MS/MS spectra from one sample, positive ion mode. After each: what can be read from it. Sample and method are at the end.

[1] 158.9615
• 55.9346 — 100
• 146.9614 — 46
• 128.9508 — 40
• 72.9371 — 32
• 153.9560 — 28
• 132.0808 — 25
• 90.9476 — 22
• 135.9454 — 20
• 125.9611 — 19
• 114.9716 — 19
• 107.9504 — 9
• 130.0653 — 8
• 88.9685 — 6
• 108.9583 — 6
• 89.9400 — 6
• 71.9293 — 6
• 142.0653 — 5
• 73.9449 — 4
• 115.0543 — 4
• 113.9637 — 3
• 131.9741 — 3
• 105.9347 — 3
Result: Likely inorganic or metal-containing ion. Eluted at 2.7 min.

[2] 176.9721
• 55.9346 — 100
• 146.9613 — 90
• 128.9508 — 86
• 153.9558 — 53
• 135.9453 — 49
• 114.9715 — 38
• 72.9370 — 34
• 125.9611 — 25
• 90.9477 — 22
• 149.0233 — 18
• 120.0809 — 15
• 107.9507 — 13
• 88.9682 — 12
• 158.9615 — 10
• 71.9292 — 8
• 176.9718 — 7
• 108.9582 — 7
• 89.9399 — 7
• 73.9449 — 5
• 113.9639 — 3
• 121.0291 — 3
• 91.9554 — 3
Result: Likely inorganic or metal-containing ion. Eluted at 2.7 min.

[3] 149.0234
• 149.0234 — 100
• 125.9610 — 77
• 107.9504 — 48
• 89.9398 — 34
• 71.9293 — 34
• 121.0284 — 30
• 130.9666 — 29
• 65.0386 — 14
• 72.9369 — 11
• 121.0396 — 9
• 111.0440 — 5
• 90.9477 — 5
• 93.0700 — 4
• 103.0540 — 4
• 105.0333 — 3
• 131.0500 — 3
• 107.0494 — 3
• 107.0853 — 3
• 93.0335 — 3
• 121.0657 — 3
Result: Ion formula C8H5O3+; adduct and structure open. Possibly formed in the source. Eluted at 2.7 min.

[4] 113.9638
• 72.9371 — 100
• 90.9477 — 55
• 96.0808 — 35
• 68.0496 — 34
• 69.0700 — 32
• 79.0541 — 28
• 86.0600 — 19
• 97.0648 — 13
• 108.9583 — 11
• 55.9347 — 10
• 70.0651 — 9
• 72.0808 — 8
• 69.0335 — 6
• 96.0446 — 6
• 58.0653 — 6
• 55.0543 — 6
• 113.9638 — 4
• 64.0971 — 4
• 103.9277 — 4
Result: Likely iron adduct ion: FeC2H4NO+. Eluted at 2.8 min.

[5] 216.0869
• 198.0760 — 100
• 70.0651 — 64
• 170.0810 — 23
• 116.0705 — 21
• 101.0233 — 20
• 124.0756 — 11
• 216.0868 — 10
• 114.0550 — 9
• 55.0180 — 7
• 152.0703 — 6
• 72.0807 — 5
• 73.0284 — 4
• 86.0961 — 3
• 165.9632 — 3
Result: [M+H]+ of C9H13NO5, probably Succinyl-L-proline, O=C(O)CCC(=O)N1CCCC1C(=O)O. Likely class: Carboxylic acids and derivatives. Eluted at 2.8 min.
Possible structures for C9H13NO5 [M+H]+ (probability): 0.78 Succinyl-L-proline, O=C(O)CCC(=O)N1CCCC1C(=O)O | 0.22 other
Peaks: 216.0868 C9H14NO5+ precursor | 198.0760 C9H12NO4+ loss of H2O | 170.0810 C8H12NO3+ loss of CH2O2 | 152.0703 C8H10NO2+ loss of CH2O2 + H2O | 124.0756 C7H10NO+ loss of C2H4O4 | 116.0705 C5H10NO2+ from *N1CCCC1C(=O)O | 114.0550 C5H8NO2+ from *N1CCCC1C(=O)O | 101.0233 C4H5O3+ from *C(=O)CCC(=O)O | 72.0807 C4H10N+ loss of C5H4O5 | 70.0651 C4H8N+ pyrrolinium (proline/pyrrolidine immonium) | 55.0180 C3H3O+ loss of C6H11NO4

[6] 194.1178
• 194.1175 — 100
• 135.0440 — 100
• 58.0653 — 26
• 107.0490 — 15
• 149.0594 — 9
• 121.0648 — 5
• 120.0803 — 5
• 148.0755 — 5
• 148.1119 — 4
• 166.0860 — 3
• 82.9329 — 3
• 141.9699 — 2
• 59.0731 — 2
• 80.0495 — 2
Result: Tentatively (4-carboxyphenyl)methyl-trimethylazanium, C[N+](C)(C)Cc1ccc(C(=O)O)cc1 (C11H16NO2, [M]+). Eluted at 2.8 min.
Possible structures for C11H16NO2 [M]+ (probability): 0.56 (4-carboxyphenyl)methyl-trimethylazanium, C[N+](C)(C)Cc1ccc(C(=O)O)cc1 | 0.06 (3-carboxyphenyl)methyl-trimethylazanium, C[N+](C)(C)Cc1cccc(C(=O)O)c1 | 0.38 other
Peaks: 194.1175 C11H16NO2+ precursor | 149.0594 C9H9O2+ loss of C2H7N | 148.1119 C10H14N+ loss of CH2O2 | 148.0755 C9H10NO+ loss of C2H6O | 135.0440 C8H7O2+ loss of C3H9N | 121.0648 C8H9O+ loss of C3H7NO | 120.0803 C8H10N+ loss of C3H6O2 | 107.0490 C7H7O+ loss of C4H9NO | 58.0653 C3H8N+ loss of C8H8O2

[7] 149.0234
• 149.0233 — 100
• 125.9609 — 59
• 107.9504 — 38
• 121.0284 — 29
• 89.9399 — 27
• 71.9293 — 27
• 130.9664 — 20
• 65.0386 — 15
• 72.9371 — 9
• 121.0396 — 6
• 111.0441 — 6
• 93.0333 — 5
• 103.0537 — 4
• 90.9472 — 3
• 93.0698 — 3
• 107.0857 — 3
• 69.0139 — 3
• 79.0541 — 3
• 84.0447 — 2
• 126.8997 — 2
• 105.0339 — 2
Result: Ion formula C8H5O3+; adduct and structure open. Possibly formed in the source. Eluted at 2.8 min.

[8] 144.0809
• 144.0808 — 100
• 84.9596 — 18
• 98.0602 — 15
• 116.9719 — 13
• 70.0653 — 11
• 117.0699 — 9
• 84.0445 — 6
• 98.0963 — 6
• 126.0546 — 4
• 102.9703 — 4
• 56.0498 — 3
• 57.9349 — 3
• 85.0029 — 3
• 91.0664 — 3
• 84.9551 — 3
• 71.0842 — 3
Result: Best ion formula, uncertain: C10H10N+. A better scan would help confirm this. Eluted at 2.7 min.

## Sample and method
Source: Mus musculus
Acquired on: Q Exactive
Genotype: heterozygous Baat knockout
Extract: 70% methanol
Material: feces
Title: BAAT knockout mouse metabolome
